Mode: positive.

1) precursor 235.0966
over 30%: 217.0855 [C13H13O3+ (H2O lost)] 235.0955 [C13H15O4+ precursor] 217.0505 189.0910 [C12H13O2+ (CH2O2 lost)] 175.0754 [C11H11O2+ (C2H4O2 lost)]
5 to 30%: 189.0548 [C11H9O3+ (C2H6O lost)] 193.0494 [C10H9O4+ (C3H6 lost)] 161.0961 [C11H13O+ (C2H2O3 lost)] 191.0704 [C11H11O3+ (C2H4O lost)] 185.0599 [C12H9O2+ (CH6O2 lost)] 174.0679 207.0645 [C11H11O4+ (C2H4 lost)] 193.1387 218.0900
ID: C13H15O4+; most likely C13H14O4 as [M+H]+. No structure assigned. (p = 0.81). Retention time: 2.4 min.

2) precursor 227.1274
over 30%: 165.0885 167.1068 [C10H15O2+ (C2H4O2 lost)] 149.0962 [C10H13O+ (C2H6O3 lost)]
5 to 30%: 151.0728 195.0991 209.1172 [C12H17O3+ (H2O lost)] 163.1118 [C11H15O+ (CH2O2 + H2O lost)] 191.1067 [C12H15O2+ (2 H2O lost)] 227.1248 131.0857 [C10H11+ (C2H8O4 lost)] 167.0702 [C9H11O3+ (C3H8O lost)] 121.1013 209.0814 107.0856 [C8H11+ (C4H8O4 lost)]
ID: C12H19O4+; most likely C12H18O4 as [M+H]+. No structure assigned. A better scan would help confirm this. (p = 0.88). Retention time: 2.4 min.

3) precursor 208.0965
over 30%: 160.0758 [C10H10NO+ (CH4O2 lost)] 84.9598 143.9970
5 to 30%: 107.0493 [C7H7O+ (C4H7NO2 lost)] 60.0447 [C2H6NO+ (C9H8O2 lost)] 149.0963 [C10H13O+ (CHNO2 lost)] 148.0757 [C9H10NO+ (C2H4O2 lost)] 102.9704 131.0493 [C9H7O+ (C2H7NO2 lost)] 132.0810 [C9H10N+ (C2H4O3 lost)] 125.9863 124.0734 56.9652 120.0809 [C8H10N+ (C3H4O3 lost)]
ID: Tentatively 3-acetamido-3-phenylpropanoic acid, CC(=O)NC(CC(=O)O)c1ccccc1 (C11H13NO3, [M+H]+). A better scan would help confirm this. (p = 0.65). Retention time: 2.4 min.
Candidates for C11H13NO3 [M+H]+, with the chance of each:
- 3-acetamido-3-phenylpropanoic acid, CC(=O)NC(CC(=O)O)c1ccccc1, p=0.65
- something else, p=0.35

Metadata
Species: Alternaria
Instrument: Q Exactive
Preparation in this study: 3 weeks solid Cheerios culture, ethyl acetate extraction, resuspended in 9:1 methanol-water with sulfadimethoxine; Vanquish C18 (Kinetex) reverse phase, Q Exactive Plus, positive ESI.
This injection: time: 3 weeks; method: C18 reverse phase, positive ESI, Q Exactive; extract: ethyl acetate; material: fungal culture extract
Project: Chemical and Genetic Fungal Diversity
Tags: LCMS, ALTERNARIA
